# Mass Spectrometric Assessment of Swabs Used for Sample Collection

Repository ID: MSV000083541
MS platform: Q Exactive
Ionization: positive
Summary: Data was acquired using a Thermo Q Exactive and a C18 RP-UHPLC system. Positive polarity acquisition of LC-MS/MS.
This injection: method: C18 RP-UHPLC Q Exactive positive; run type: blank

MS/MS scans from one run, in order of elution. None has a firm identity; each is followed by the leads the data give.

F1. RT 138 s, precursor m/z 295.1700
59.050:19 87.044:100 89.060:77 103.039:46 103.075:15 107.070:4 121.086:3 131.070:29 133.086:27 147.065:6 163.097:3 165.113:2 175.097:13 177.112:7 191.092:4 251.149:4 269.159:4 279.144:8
Low-mass fragments fit 103.039 C4H7O3+, 89.060 C4H9O2+, 87.044 C4H7O2+, 59.050 C3H7O+. Possible markers: 89.060 (polyethylene glycol unit).

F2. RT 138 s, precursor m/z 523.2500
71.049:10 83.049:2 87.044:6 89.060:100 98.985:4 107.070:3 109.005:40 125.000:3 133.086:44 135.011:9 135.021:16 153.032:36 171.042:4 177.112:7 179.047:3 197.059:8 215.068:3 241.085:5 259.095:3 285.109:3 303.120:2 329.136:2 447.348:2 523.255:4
Tentative composition C20H44O13P+.
Peak formulas, by exact mass: 71.049 C4H7O+; 87.044 C4H7O2+; 89.060 C4H9O2+; 109.005 C2H6O3P+; 135.021 C4H8O3P+; 153.032 C4H10O4P+; 197.059 C13H9O2+; 523.255 precursor

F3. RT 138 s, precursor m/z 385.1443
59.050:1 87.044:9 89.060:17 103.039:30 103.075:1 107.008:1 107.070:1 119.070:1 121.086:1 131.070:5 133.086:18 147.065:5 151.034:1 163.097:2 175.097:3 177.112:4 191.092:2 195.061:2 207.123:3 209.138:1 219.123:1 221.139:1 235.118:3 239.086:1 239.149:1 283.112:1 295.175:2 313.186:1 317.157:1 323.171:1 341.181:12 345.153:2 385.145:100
Probably not a sample metabolite as such: magnesium adduct ion, MgC15H25N2O8+.
